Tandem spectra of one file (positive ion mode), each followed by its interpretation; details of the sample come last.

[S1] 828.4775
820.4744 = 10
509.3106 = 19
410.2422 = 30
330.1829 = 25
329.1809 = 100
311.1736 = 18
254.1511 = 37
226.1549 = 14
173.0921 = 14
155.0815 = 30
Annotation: Fragments with one fitting formula: 173.0921 C7H13N2O3+, 155.0815 C7H11N2O2+. Retention 4.0 min.

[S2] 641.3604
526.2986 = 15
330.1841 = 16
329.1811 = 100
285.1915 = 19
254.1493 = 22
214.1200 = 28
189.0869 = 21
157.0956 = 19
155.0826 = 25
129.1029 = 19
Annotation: Tentatively CC(C)C(NC(=O)CN)C(=O)NCC(=O)NC(C(=O)N1CCCC1C(=O)NCC(=O)NC(C(=O)NCC(=O)O)C(C)C)C(C)C or a related isomer (C28H48N8O9, [M+H]+). Class: Polypeptides. Retention 3.0 min.
Chance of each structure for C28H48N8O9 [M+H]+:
- CC(C)C(NC(=O)CN)C(=O)NCC(=O)NC(C(=O)N1CCCC1C(=O)NCC(=O)NC(C(=O)NCC(=O)O)C(C)C)C(C)C 0.52
- other 0.48
Peak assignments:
- m/z 526.2986 C23H40N7O7+
- m/z 285.1915 C13H25N4O3+
- m/z 254.1493 C12H20N3O3+
- m/z 189.0869 C7H13N2O4+
- m/z 129.1029 C6H13N2O+

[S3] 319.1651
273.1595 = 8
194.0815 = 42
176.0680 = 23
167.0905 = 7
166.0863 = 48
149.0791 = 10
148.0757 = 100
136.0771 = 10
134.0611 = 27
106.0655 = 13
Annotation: Ion C17H23N2O4+, likely [M+H]+ of C17H22N2O4; structure open. Retention 3.8 min.
Peak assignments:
- m/z 273.1595 C16H21N2O2+ (CH2O2 lost)
- m/z 194.0815 C10H12NO3+
- m/z 166.0863 C9H12NO2+
- m/z 148.0757 C9H10NO+
- m/z 134.0611 C8H8NO+
- m/z 106.0655 C7H8N+

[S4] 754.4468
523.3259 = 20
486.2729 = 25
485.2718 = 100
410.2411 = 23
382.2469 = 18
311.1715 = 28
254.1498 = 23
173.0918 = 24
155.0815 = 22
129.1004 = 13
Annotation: Fragments with one fitting formula: 173.0918 C7H13N2O3+, 155.0815 C7H11N2O2+. Retention 3.5 min.

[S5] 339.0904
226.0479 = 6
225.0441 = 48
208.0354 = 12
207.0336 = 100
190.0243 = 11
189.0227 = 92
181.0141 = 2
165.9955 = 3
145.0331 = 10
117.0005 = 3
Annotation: Likely siloxane background ion. Retention 3.8 min.

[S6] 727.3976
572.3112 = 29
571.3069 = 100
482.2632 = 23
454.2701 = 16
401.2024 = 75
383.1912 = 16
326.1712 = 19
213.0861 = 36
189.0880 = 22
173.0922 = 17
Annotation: Fragments with one fitting formula: 173.0922 C7H13N2O3+. Retention 3.4 min.

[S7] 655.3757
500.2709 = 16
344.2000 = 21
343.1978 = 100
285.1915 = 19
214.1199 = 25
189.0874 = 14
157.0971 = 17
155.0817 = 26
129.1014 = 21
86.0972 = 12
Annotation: Fragments with one fitting formula: 157.0971 C7H13N2O2+, 155.0817 C7H11N2O2+. Retention 3.3 min.

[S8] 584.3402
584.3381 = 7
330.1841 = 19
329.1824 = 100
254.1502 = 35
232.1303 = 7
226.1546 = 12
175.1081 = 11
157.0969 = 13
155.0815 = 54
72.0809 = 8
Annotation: Ion C26H46N7O8+, likely [M+H]+ of C26H45N7O8; structure open. Retention 3.0 min.
Chance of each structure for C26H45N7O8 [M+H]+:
- CC(C)C(NC(=O)CNC(=O)C1CCCN1C(=O)C(NC(=O)C(NC(=O)CN)C(C)C)C(C)C)C(=O)NCC(=O)O (in silico) 0.15
- other 0.85
Peak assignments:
- m/z 584.3381 C26H46N7O8+ precursor
- m/z 329.1824 C14H25N4O5+
- m/z 254.1502 C12H20N3O3+
- m/z 226.1546 C11H20N3O2+
- m/z 175.1081 C7H15N2O3+
- m/z 157.0969 C7H13N2O2+
- m/z 155.0815 C7H11N2O2+
- m/z 72.0809 C4H10N+

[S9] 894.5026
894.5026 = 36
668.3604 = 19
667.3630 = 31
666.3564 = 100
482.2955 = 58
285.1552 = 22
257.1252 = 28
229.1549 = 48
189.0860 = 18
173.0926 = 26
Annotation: Fragments with one fitting formula: 173.0926 C7H13N2O3+. Retention 3.3 min.

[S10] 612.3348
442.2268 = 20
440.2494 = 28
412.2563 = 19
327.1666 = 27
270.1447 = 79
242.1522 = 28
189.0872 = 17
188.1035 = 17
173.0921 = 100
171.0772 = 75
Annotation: Tentative composition C27H46N7O9+. Another ion of the same compound would help confirm this. Retention 3.0 min.
Peak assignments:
- m/z 442.2268 C14H32N7O9+
- m/z 440.2494 C20H34N5O6+
- m/z 412.2563 C19H34N5O5+
- m/z 327.1666 C14H23N4O5+
- m/z 270.1447 C12H20N3O4+
- m/z 189.0872 C7H13N2O4+
- m/z 188.1035 C7H14N3O3+
- m/z 173.0921 C7H13N2O3+
- m/z 171.0772 C7H11N2O3+

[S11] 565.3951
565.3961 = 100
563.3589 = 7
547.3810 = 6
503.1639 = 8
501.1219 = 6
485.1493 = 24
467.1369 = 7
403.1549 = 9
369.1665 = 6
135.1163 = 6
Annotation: Tentative composition C30H53N4O6+. This scan alone may not settle the call. Retention 4.3 min.

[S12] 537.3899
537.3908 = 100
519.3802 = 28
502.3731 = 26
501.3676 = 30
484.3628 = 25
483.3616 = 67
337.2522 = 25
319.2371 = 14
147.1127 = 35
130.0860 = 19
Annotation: [M+H]+ of C30H52N2O6; best candidate, uncertain: Lys-CA, CC(CCC(=O)NC(CCCCN)C(=O)O)C1CCC2C3C(O)CC4CC(O)CCC4(C)C3CC(O)C12C. Class: Steroids and steroid derivatives. Retention 4.2 min.
Chance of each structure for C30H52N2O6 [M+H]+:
- Lys-CA, CC(CCC(=O)NC(CCCCN)C(=O)O)C1CCC2C3C(O)CC4CC(O)CCC4(C)C3CC(O)C12C 0.54
- other 0.46
Peak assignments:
- m/z 537.3908 C30H53N2O6+ precursor
- m/z 519.3802 C30H51N2O5+ (H2O lost)
- m/z 501.3676 C30H49N2O4+ (2 H2O lost)
- m/z 319.2371 C19H31N2O2+
- m/z 147.1127 C6H15N2O2+
- m/z 130.0860 C6H12NO2+

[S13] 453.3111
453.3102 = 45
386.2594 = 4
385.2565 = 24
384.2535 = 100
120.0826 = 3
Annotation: Candidate ion formulas, none certain: C28H41N2O3+ (score 0.68, explains 62%). Top candidate: [M+H]+ of C28H40N2O3. Retention 3.4 min.

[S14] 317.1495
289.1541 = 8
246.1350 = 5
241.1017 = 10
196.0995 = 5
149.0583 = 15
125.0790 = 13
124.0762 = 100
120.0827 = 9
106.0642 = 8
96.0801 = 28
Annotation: Fragments with one fitting formula: 124.0762 C7H10NO+. Candidate ion formulas, none certain: C17H21N2O4+ (score 0.41, explains 33%). Retention 3.4 min.

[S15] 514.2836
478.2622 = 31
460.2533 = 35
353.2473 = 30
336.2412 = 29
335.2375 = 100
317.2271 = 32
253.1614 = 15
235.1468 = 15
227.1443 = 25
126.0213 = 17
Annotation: [M+H]+ of C26H43NO7S; best candidate, uncertain: 7-oxo-taurodeoxycholate, CC(CCC(=O)NCCS(=O)(=O)O)C1CCC2C3C(=O)CC4CC(O)CCC4(C)C3CC(O)C12C. Retention 4.1 min.
Chance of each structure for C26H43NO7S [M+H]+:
- 7-oxo-taurodeoxycholate, CC(CCC(=O)NCCS(=O)(=O)O)C1CCC2C3C(=O)CC4CC(O)CCC4(C)C3CC(O)C12C 0.69
- other 0.31
Peak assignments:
- m/z 478.2622 C26H40NO5S+ (2 H2O lost)
- m/z 460.2533 C26H38NO4S+ (3 H2O lost)
- m/z 353.2473 C24H33O2+
- m/z 335.2375 C24H31O+
- m/z 317.2271 C24H29+
- m/z 253.1614 C15H25OS+
- m/z 126.0213 C2H8NO3S+

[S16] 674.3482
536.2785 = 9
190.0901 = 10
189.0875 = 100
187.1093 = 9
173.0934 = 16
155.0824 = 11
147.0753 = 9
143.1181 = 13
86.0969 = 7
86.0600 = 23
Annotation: Fragments with one fitting formula: 143.1181 C7H15N2O+, 86.0969 C5H12N+, 86.0600 C4H8NO+. Retention 3.1 min.

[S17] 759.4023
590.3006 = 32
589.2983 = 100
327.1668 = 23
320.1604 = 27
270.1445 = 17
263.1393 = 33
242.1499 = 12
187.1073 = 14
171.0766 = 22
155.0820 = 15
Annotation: Ion C36H55N8O10+, likely [M+H]+ of C36H54N8O10; structure open. Retention 3.6 min.
Peak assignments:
- m/z 589.2983 C28H41N6O8+
- m/z 320.1604 C16H22N3O4+
- m/z 270.1445 C12H20N3O4+
- m/z 263.1393 C14H19N2O3+
- m/z 242.1499 C11H20N3O3+
- m/z 187.1073 C8H15N2O3+
- m/z 171.0766 C7H11N2O3+
- m/z 155.0820 C7H11N2O2+

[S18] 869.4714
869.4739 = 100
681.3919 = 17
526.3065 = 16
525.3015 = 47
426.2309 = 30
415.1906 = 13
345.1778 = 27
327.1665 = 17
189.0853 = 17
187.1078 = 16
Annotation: No confident match or formula. Retention 3.1 min.

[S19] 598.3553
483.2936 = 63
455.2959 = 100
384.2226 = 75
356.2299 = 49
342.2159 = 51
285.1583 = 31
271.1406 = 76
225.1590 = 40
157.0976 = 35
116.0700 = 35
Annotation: Ion C27H48N7O8+, likely [M+H]+ of C27H47N7O8; structure open. Retention 3.2 min.
Peak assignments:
- m/z 483.2936 C22H39N6O6+
- m/z 356.2299 C16H30N5O4+
- m/z 271.1406 C11H19N4O4+
- m/z 157.0976 C7H13N2O2+
- m/z 116.0700 C5H10NO2+

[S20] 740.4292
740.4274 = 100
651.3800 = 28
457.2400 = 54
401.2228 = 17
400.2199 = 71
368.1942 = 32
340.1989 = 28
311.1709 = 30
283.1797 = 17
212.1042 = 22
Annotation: Unassigned. Retention 3.2 min.

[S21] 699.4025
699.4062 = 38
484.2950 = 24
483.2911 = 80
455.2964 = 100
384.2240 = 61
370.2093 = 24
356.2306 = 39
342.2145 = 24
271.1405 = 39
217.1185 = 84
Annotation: No annotation. Retention 3.1 min.

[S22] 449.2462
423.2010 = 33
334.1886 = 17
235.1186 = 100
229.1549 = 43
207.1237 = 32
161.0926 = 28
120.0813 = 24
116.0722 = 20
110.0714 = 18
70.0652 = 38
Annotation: Likely magnesium adduct ion: MgC17H37N4O8+. Retention 3.5 min.

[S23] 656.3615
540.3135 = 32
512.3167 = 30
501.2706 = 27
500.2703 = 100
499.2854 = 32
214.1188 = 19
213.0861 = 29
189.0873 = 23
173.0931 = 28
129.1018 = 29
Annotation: Unknown. Retention 3.2 min.

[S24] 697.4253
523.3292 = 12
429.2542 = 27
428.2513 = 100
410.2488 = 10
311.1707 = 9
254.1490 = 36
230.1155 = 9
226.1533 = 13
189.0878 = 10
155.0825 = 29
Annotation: Tentative composition C32H57N8O9+. Retention 3.6 min.
Peak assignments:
- m/z 523.3292 C30H43N4O4+
- m/z 428.2513 C19H34N5O6+
- m/z 254.1490 C10H18N6O2+•
- m/z 230.1155 C10H12N7+
- m/z 226.1533 C9H18N6O+•
- m/z 155.0825 C7H11N2O2+

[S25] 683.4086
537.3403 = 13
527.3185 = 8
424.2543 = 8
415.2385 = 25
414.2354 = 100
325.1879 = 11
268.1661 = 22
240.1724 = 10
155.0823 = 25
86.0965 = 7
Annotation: Ion C31H55N8O9+, likely [M+H]+ of C31H54N8O9; structure open. Class: Polypeptides. Retention 3.5 min.
Peak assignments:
- m/z 537.3403 C26H45N6O6+
- m/z 527.3185 C24H43N6O7+
- m/z 414.2354 C18H32N5O6+
- m/z 268.1661 C13H22N3O3+
- m/z 155.0823 C7H11N2O2+
- m/z 86.0965 C5H12N+

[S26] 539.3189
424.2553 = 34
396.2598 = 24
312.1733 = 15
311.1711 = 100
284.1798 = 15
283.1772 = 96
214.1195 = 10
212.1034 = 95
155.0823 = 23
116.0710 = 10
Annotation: Tentative composition C25H43N6O7+. Retention 3.1 min.
Peak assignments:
- m/z 424.2553 C20H34N5O5+
- m/z 396.2598 C19H34N5O4+
- m/z 311.1711 C14H23N4O4+
- m/z 283.1772 C13H23N4O3+
- m/z 214.1195 C9H16N3O3+
- m/z 212.1034 C9H14N3O3+
- m/z 155.0823 C7H11N2O2+
- m/z 116.0710 C5H10NO2+

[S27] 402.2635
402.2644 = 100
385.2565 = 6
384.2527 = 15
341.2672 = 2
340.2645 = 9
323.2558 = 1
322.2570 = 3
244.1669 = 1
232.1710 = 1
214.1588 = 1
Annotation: Tentative composition C24H36NO4+. This scan alone may not settle the call. Retention 3.4 min.
Chance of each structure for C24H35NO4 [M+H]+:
- Aspochalasin D, CC1=CC2C=C(C)C(C)C3C(CC(C)C)N=C(O)C23C(=O)C=CC(O)C(O)CC1 0.12
- CC(=CC1C=C(C)C(C)C2C(CC(C)C)NC(=O)C12C(=O)CCC=O)CCC=O 0.05
- other 0.83
Peak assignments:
- m/z 402.2644 C24H36NO4+ precursor
- m/z 384.2527 C24H34NO3+ (H2O lost)
- m/z 340.2645 C23H34NO+ (CH2O3 lost)
- m/z 214.1588 C15H20N+

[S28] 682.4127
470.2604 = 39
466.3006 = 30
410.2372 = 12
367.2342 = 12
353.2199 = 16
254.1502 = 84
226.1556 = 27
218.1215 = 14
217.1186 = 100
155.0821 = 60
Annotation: Tentative composition C32H56N7O9+. Retention 3.2 min.
Peak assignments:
- m/z 470.2604 C21H36N5O7+
- m/z 466.3006 C22H44NO9+
- m/z 410.2372 C14H32N7O7+
- m/z 254.1502 C12H20N3O3+
- m/z 226.1556 C11H20N3O2+
- m/z 217.1186 C9H17N2O4+
- m/z 155.0821 C7H11N2O2+

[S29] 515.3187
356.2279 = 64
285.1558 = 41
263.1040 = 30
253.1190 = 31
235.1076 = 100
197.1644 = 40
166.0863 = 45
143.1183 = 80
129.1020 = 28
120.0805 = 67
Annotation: Tentative composition C23H43N6O7+. Retention 3.4 min.
Peak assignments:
- m/z 285.1558 C12H21N4O4+
- m/z 263.1040 C14H11N6+
- m/z 235.1076 C12H15N2O3+
- m/z 197.1644 C11H21N2O+
- m/z 166.0863 C9H12NO2+
- m/z 143.1183 C7H15N2O+
- m/z 129.1020 C6H13N2O+
- m/z 120.0805 C8H10N+

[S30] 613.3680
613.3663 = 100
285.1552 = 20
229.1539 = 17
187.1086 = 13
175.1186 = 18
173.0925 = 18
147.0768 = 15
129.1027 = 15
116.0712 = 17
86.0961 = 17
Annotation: Ion C27H49N8O8+, likely [M+H]+ of C27H48N8O8; structure open. This scan alone may not settle the call. Retention 3.2 min.
Peak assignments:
- m/z 613.3663 C27H49N8O8+ precursor
- m/z 229.1539 C11H21N2O3+
- m/z 187.1086 C8H15N2O3+
- m/z 175.1186 C6H15N4O2+
- m/z 173.0925 C7H13N2O3+
- m/z 147.0768 C5H11N2O3+
- m/z 129.1027 C6H13N2O+
- m/z 116.0712 C5H10NO2+
- m/z 86.0961 C5H12N+

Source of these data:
Source: Acinonyx jubatus
Instrument: maXis
Study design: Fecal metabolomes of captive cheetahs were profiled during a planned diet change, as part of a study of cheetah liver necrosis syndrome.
Run details: extract: 50% methanol; treatment: diet transition phase 2; material: feces; method: C18 UHPLC, maXis Q-TOF, positive mode
Data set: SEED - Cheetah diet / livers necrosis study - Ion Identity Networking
